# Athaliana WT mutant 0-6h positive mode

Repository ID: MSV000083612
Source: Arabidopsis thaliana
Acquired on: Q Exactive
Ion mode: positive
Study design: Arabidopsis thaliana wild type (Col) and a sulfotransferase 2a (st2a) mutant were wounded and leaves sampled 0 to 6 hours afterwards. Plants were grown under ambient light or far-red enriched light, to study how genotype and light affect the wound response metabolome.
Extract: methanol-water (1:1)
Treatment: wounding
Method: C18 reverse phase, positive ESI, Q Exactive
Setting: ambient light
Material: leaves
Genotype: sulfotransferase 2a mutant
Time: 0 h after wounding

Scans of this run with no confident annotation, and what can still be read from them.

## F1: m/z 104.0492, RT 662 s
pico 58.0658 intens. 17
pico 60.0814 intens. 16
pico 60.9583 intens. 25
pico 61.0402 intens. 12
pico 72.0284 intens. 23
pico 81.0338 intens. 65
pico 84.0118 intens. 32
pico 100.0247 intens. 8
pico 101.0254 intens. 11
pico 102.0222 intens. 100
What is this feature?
Unassigned.

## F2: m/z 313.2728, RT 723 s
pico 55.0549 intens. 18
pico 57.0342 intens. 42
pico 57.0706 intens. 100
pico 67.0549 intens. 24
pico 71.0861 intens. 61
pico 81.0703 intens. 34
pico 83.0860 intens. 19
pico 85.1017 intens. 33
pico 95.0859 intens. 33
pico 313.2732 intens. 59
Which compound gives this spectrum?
Likely the lipid MG 16:0 (C19H38O4, [M+H-H2O]+). Estimated probability 0.83.
Annotated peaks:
313.2732 C19H37O3+ precursor
95.0859 C7H11+
85.1017 C6H13+
83.0860 C6H11+
81.0703 C6H9+
71.0861 C5H11+
67.0549 C5H7+
57.0706 C4H9+
57.0342 C3H5O+
55.0549 C4H7+

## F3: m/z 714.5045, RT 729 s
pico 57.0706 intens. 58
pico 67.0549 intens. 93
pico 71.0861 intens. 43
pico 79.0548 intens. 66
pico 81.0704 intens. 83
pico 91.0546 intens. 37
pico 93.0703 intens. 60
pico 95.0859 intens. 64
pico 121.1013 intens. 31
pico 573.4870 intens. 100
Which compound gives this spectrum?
The ion is C39H73NO8P+. Class: Glycerophospholipids. Estimated probability 1.00.
Annotated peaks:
121.1013 C9H13+
95.0859 C7H11+
93.0703 C7H9+
91.0546 C7H7+
81.0704 C6H9+
79.0548 C6H7+
71.0861 C5H11+
67.0549 C5H7+
57.0706 C4H9+

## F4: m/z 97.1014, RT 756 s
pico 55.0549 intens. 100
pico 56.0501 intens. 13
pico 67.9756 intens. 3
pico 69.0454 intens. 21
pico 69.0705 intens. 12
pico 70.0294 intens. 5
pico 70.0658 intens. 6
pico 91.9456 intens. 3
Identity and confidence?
Tentative composition C7H13+. May be an in-source fragment. Estimated probability 0.88.
Annotated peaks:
69.0705 C5H9+ (C2H4 lost)
55.0549 C4H7+ (C3H6 lost)

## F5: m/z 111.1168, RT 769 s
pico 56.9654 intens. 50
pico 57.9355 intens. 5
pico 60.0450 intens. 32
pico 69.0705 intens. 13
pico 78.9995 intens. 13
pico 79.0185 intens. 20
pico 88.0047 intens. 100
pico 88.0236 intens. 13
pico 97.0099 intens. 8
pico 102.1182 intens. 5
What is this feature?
Tentative composition C8H15+. This spectrum alone may not be enough to confirm it. Much of the strong signal is not assigned to this ion.

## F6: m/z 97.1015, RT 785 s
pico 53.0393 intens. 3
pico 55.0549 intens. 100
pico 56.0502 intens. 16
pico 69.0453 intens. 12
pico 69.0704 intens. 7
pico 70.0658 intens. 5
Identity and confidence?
Mass differences fit C3H6 to 55.0549. Fragments with one fitting formula: 69.0704 C5H9+, 55.0549 C4H7+.

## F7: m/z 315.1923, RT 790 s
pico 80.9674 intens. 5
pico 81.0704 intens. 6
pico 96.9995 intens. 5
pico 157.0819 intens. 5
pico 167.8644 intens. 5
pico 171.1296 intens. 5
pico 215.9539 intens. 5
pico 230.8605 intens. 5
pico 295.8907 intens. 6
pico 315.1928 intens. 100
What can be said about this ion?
The ion is C18H28NaO3+. This ion alone may not settle the call.

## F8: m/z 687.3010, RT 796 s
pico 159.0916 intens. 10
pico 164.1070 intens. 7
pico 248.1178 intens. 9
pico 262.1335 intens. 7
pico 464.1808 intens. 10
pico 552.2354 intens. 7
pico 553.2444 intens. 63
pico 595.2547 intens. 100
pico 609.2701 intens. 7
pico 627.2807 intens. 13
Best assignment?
C37H43N4O9+; most likely C37H42N4O9 as [M+H]+. No structure assigned. Class: Tetrapyrroles and derivatives. Estimated probability 0.77.
Annotated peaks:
627.2807 C35H39N4O7+ (C2H4O2 lost)
552.2354 C29H34N3O8+
164.1070 C10H14NO+
159.0916 C10H11N2+

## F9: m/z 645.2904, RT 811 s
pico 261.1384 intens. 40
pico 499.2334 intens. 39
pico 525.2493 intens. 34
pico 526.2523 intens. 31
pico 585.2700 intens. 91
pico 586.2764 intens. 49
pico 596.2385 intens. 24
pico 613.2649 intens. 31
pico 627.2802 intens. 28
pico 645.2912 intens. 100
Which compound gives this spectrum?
Tentative composition C35H41N4O8+. Estimated probability 0.59.
Annotated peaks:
645.2912 C35H41N4O8+ precursor
596.2385 C34H34N3O7+ (CH7NO lost)
499.2334 C28H35O8+
261.1384 C18H17N2+

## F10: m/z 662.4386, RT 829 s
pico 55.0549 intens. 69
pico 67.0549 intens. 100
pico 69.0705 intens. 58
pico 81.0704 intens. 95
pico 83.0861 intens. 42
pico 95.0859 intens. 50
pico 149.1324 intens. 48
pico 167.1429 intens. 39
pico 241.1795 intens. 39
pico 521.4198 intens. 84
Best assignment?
Tentative composition C34H65NO9P+. Estimated probability 0.78.
Annotated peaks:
521.4198 C32H57O5+
167.1429 C11H19O+
149.1324 C11H17+
95.0859 C7H11+
83.0861 C6H11+
81.0704 C6H9+
69.0705 C5H9+
67.0549 C5H7+
55.0549 C4H7+

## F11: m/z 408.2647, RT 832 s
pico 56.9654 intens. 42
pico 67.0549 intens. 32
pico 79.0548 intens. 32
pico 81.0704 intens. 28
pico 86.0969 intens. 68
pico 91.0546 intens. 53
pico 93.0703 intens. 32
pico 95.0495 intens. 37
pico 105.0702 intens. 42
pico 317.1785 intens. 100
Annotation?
Candidate ion formulas, none certain: C25H34N3O2+, score 0.08. Fragments with one fitting formula: 105.0702 C8H9+, 95.0495 C6H7O+, 93.0703 C7H9+, 91.0546 C7H7+, 86.0969 C5H12N+, 81.0704 C6H9+, 79.0548 C6H7+, 67.0549 C5H7+.

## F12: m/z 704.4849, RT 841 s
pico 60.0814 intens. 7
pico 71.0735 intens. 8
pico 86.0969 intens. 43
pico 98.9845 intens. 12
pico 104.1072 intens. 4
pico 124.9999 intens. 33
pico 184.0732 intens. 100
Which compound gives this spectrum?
Candidate ion formulas, none certain: C37H71NO9P+, score 0.84. If right, neutral C37H70NO9P, [M+H]+. Under C37H71NO9P+: main product ions: 184.0732 C5H15NO4P+, 124.9999 C2H6O4P+, 98.9845 H4O4P+, 86.0969 C5H12N+, 60.0814 C3H10N+.

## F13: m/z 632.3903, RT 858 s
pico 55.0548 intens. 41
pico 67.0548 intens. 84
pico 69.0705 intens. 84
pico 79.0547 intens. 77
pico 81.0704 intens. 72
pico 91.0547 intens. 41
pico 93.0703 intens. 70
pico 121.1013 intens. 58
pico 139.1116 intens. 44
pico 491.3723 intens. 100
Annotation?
Fragments with one fitting formula: 121.1013 C9H13+, 93.0703 C7H9+, 91.0547 C7H7+, 81.0704 C6H9+, 79.0547 C6H7+, 69.0705 C5H9+, 67.0548 C5H7+, 55.0548 C4H7+.

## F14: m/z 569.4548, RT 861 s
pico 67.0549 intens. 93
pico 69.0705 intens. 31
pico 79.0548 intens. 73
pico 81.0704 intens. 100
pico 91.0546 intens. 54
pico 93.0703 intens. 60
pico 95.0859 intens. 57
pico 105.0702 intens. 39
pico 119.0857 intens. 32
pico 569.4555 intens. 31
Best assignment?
Tentative composition C37H61O4+.
Annotated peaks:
569.4555 C37H61O4+ precursor
119.0857 C9H11+
105.0702 C8H9+
95.0859 C7H11+
93.0703 C7H9+
91.0546 C7H7+
81.0704 C6H9+
79.0548 C6H7+
69.0705 C5H9+
67.0549 C5H7+

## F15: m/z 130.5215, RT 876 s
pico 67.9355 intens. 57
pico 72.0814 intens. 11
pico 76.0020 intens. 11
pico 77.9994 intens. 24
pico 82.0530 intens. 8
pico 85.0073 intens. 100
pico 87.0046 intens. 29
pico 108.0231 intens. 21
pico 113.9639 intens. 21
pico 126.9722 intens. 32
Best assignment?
Unassigned.

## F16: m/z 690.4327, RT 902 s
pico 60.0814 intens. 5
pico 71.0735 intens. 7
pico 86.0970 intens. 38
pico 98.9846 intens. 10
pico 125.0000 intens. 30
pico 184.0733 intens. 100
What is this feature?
Candidate ion formulas, none certain: C35H65NO10P+, score 0.75. If right, neutral C35H64NO10P, [M+H]+. Under C35H65NO10P+: main product ions: 184.0733 C5H15NO4P+, 125.0000 C2H6O4P+, 98.9846 H4O4P+, 86.0970 C5H12N+, 60.0814 C3H10N+.

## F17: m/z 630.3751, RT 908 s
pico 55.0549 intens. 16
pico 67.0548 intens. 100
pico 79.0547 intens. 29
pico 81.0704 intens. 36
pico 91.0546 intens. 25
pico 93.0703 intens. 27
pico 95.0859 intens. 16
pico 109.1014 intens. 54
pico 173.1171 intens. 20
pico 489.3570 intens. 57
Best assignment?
Candidate ion formulas, none certain: C32H57NO9P+, score 0.65. If right, neutral C32H56NO9P, [M+H]+. Under C32H57NO9P+: main product ions: 489.3570 C30H49O5+, 173.1171 C9H17O3+, 109.1014 C8H13+, 95.0859 C7H11+, 93.0703 C7H9+, 91.0546 C7H7+, 81.0704 C6H9+, 79.0547 C6H7+, 67.0548 C5H7+, 55.0549 C4H7+.

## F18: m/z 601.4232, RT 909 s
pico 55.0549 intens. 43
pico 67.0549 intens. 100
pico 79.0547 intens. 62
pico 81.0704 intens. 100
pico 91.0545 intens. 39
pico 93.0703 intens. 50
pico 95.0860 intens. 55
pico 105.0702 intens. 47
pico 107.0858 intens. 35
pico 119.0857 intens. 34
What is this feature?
Tentative composition C40H57O4+. A better scan would help confirm this. Estimated probability 0.83.
Annotated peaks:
119.0857 C9H11+
107.0858 C8H11+
105.0702 C8H9+
95.0860 C7H11+
93.0703 C7H9+
91.0545 C7H7+
81.0704 C6H9+
79.0547 C6H7+
67.0549 C5H7+
55.0549 C4H7+

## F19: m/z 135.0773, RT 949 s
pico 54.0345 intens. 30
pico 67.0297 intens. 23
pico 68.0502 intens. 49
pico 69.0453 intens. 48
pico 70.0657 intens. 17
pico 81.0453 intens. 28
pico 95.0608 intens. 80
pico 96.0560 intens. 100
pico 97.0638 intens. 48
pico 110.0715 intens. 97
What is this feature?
Mass differences fit 3 H2O to 81.0453. Fragments with one fitting formula: 70.0657 C4H8N+, 69.0453 C3H5N2+, 68.0502 C4H6N+.

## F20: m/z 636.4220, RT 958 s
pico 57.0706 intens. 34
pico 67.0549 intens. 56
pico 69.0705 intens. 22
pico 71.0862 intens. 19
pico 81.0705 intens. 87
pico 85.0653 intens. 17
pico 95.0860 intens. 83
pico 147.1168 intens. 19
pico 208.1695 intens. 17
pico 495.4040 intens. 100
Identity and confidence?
A weak lead: PE 27:1;O, C32H62NO9P, [M+H]+. Estimated probability 0.94.
Annotated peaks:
495.4040 C30H55O5+
208.1695 C13H22NO+
147.1168 C11H15+
95.0860 C7H11+
85.0653 C5H9O+
81.0705 C6H9+
71.0862 C5H11+
69.0705 C5H9+
67.0549 C5H7+
57.0706 C4H9+

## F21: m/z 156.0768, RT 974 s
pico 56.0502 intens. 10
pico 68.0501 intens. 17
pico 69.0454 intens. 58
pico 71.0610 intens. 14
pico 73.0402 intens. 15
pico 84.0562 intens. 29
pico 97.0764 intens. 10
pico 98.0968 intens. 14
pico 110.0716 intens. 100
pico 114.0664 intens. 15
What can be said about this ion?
C6H10N3O2+; most likely C6H9N3O2 as [M+H]+. No structure assigned. Estimated probability 0.86.
Annotated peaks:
114.0664 C4H8N3O+ (C2H2O lost)
110.0716 C5H8N3+ (CH2O2 lost)
97.0764 C5H9N2+ (CHNO2 lost)
84.0562 C3H6N3+ (C3H4O2 lost)
73.0402 C2H5N2O+ (C4H5NO lost)
71.0610 C3H7N2+ (C3H3NO2 lost)
69.0454 C3H5N2+ (C3H5NO2 lost)
68.0501 C4H6N+ (C2H4N2O2 lost)
56.0502 C3H6N+
Possible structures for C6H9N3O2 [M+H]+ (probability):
histidine, NC(Cc1c[nH]cn1)C(=O)O (13%)
3-(1-Pyrazolyl)-alanine, NC(Cn1cccn1)C(=O)O (7%)
2-(pyrazol-1-ylamino)propanoic acid, CC(Nn1cccn1)C(=O)O (7%)
not listed (73%)

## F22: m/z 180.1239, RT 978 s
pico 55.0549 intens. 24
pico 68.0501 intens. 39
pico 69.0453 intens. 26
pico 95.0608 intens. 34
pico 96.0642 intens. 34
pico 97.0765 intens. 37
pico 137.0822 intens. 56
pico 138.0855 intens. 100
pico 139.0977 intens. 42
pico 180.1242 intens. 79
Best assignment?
Tentative composition C8H14N5+. Estimated probability 0.81.
Annotated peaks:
180.1242 C8H14N5+ precursor
139.0977 C6H11N4+ (C2H3N lost)
137.0822 C6H9N4+ (C2H5N lost)
97.0765 C5H9N2+ (C3H5N3 lost)
95.0608 C5H7N2+ (C3H7N3 lost)
69.0453 C3H5N2+
68.0501 C4H6N+
55.0549 C4H7+

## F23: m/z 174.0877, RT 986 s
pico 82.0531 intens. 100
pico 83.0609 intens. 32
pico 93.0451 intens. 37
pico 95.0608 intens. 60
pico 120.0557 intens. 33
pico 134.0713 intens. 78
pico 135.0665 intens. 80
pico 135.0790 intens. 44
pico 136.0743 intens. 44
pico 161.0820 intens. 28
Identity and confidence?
Mass differences fit 3 H2O to 120.0557. Fragments with one fitting formula: 95.0608 C5H7N2+, 83.0609 C4H7N2+.

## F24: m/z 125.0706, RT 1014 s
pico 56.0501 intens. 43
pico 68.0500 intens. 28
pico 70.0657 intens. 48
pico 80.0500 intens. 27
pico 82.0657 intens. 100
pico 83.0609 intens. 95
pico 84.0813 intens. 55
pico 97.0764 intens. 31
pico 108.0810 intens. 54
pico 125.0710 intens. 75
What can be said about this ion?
C6H9N2O+; most likely C6H8N2O as [M+H]+. No structure assigned. Estimated probability 0.85.
Annotated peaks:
125.0710 C6H9N2O+ precursor
97.0764 C5H9N2+ (CO lost)
83.0609 C4H7N2+ (C2H2O lost)
82.0657 C5H8N+ (HNCO lost)
80.0500 C5H6N+ (CH3NO lost)
70.0657 C4H8N+ (C2HNO lost)
68.0500 C4H6N+ (C2H3NO lost)
56.0501 C3H6N+ (C3H3NO lost)

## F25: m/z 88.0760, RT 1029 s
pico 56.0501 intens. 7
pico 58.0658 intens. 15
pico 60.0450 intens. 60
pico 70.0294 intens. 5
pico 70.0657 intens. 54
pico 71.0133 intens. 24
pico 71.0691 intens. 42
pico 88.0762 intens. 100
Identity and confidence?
Mass differences fit H2O to 70.0657, C2H4 to 60.0450, CH2O to 58.0658, CH4O to 56.0501. Fragments with one fitting formula: 70.0657 C4H8N+, 60.0450 C2H6NO+, 58.0658 C3H8N+, 56.0501 C3H6N+.

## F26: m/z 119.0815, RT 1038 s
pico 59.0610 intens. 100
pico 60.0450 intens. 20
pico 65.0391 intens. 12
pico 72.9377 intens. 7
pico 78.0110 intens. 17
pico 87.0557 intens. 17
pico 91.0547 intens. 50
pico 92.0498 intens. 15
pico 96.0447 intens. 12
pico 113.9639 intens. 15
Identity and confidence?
Tentative composition C4H11N2O2+. A better scan would help confirm this. Estimated probability 0.78.
Annotated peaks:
87.0557 C3H7N2O+ (CH4O lost)
60.0450 C2H6NO+ (C2H5NO lost)
59.0610 C2H7N2+ (C2H4O2 lost)

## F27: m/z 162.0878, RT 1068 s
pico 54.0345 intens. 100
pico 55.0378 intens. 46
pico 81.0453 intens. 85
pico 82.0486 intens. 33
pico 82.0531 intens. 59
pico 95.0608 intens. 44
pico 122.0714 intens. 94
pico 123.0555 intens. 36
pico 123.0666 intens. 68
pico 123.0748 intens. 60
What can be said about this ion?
Fragments with one fitting formula: 95.0608 C5H7N2+, 54.0345 C3H4N+.

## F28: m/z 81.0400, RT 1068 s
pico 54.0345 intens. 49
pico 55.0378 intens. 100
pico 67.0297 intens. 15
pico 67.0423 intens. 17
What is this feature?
Unassigned.

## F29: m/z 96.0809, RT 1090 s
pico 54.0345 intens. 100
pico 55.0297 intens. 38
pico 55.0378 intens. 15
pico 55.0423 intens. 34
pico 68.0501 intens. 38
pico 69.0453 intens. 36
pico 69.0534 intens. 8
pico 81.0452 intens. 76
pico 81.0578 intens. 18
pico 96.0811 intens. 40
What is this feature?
Tentative composition C6H10N+. May be an in-source fragment. Estimated probability 0.89.
Annotated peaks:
96.0811 C6H10N+ precursor
68.0501 C4H6N+ (C2H4 lost)
54.0345 C3H4N+ (C3H6 lost)

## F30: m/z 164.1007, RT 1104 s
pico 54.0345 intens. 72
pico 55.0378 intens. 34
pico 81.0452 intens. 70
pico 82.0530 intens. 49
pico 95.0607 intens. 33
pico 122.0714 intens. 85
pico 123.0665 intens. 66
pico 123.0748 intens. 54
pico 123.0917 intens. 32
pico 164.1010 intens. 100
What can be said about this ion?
The ion is C8H11N4+. The selected precursor is its M+1 isotope peak. Estimated probability 0.97.

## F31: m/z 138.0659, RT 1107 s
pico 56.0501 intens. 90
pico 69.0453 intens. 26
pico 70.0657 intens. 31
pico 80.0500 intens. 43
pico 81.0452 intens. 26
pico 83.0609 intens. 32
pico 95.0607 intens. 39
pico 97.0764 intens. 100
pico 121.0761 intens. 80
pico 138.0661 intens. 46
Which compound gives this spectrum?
The ion is C6H8N3O+. Estimated probability 1.00.
Annotated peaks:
138.0661 C6H8N3O+ precursor
95.0607 C5H7N2+ (HNCO lost)
83.0609 C4H7N2+ (C2HNO lost)
81.0452 C4H5N2+ (C2H3NO lost)
80.0500 C5H6N+ (CH2N2O lost)
70.0657 C4H8N+ (C2N2O lost)
69.0453 C3H5N2+ (C3H3NO lost)
56.0501 C3H6N+ (C3H2N2O lost)

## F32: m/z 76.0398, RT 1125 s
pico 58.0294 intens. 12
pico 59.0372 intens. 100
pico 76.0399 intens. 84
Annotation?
Tentative composition C2H6NO2+. Estimated probability 0.67.
Annotated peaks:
76.0399 C2H6NO2+ precursor
58.0294 C2H4NO+ (H2O lost)
Possible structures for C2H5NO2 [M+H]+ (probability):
N,N-dihydroxyethenamine, C=CN(O)O (11%)
Glycine, NCC(=O)O (8%)
Nitroethane, CC[N+](=O)[O-] (6%)
2-hydroxyacetamide, NC(=O)CO (5%)
Acetohydroxamic acid, CC(=O)NO (4%)
not listed (66%)

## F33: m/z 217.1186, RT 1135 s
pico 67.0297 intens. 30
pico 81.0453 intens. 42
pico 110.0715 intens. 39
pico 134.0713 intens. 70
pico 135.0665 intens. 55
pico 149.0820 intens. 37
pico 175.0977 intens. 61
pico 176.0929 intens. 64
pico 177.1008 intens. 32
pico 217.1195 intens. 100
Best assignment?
Tentative composition C10H13N6+. Estimated probability 0.74.
Annotated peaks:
217.1195 C10H13N6+ precursor
177.1008 C8H11N5+•
176.0929 C8H10N5+ (C2H3N lost)
175.0977 C9H11N4+ (CH2N2 lost)
149.0820 C7H9N4+ (C3H4N2 lost)
135.0665 C6H7N4+ (C4H6N2 lost)
134.0713 C7H8N3+ (C3H5N3 lost)
110.0715 C5H8N3+
81.0453 C4H5N2+
67.0297 C3H3N2+

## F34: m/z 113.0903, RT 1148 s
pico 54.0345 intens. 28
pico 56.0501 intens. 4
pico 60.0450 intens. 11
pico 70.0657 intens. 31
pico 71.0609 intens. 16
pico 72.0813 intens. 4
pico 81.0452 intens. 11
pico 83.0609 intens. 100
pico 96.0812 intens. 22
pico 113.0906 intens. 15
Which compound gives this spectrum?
Not annotated.
